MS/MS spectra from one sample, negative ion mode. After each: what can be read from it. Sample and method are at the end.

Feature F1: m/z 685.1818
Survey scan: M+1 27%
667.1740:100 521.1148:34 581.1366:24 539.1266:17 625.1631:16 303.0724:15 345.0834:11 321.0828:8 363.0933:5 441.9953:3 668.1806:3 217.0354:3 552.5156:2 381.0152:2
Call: Mass differences fit C2H4O2 to 625.1631. Ranked ion formulas (unconfirmed): C39H29N2O10- (89% of fragment height). If right, neutral C39H30N2O10, [M-H]-. Assuming C39H29N2O10-: fragment formulas: 667.1740 C39H27N2O9-, 625.1631 C37H25N2O8-, 581.1366 C35H21N2O7-, 521.1148 C33H17N2O5-, 303.0724 C12H15O9-. Eluted at 1536 s. Collision energy 35.

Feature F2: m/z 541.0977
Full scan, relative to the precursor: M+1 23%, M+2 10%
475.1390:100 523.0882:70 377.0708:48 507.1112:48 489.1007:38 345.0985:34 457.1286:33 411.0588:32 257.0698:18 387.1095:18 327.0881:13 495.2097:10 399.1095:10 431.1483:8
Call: Mass differences fit H2O to 523.0882, H2S to 507.1112. Eluted at 1539 s. Collision energy 35.

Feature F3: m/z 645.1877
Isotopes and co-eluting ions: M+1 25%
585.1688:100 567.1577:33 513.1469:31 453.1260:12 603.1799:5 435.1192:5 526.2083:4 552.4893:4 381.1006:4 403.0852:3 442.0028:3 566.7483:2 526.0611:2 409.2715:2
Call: Mass differences fit C2H4O2 to 585.1688, C5H8O4 to 513.1469. Eluted at 1561 s. Collision energy 35.

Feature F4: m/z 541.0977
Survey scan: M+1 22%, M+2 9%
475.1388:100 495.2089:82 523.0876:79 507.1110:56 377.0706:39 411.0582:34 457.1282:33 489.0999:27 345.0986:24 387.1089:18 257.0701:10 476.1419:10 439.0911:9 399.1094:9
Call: Mass differences fit H2O to 523.0876, H2S to 507.1110. Eluted at 1602 s. Collision energy 35.

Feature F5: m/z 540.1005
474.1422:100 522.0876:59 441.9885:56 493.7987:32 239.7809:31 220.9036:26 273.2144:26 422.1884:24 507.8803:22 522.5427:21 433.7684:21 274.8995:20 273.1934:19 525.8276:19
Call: Reads as inorganic or metal-containing ion. (p = 0.65). Eluted at 1605 s. Collision energy 35.

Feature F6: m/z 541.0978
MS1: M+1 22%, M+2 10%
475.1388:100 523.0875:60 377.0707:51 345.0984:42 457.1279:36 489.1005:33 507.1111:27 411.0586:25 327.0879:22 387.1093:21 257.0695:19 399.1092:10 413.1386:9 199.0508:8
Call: Mass differences fit H2O to 523.0875, H2S to 507.1111. Eluted at 1628 s. Collision energy 35.

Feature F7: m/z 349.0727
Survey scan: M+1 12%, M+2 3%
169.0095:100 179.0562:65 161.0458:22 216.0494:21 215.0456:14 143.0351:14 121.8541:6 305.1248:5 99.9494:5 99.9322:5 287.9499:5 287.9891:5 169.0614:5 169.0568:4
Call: Mass differences fit C6H12O6 to 169.0095. Eluted at 1678 s. Collision energy 35.

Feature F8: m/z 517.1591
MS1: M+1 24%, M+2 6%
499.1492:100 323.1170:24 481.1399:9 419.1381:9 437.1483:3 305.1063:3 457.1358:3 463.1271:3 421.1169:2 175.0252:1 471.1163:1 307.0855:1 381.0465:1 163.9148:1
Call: Mass differences fit H2O to 499.1492. Eluted at 1690 s. Collision energy 35.

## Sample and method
Listed for the study as a whole: Petroselinum crispum, blank sample
Instrument: LTQ-FT (Thermo Fisher Scientific)
Run details: treatment: greenhouse grown, 15N labeled; tissue: shoot; organism: Petroselinum crispum; cultivar: Paramount
Title: LC-MS analysis of parsley
Repository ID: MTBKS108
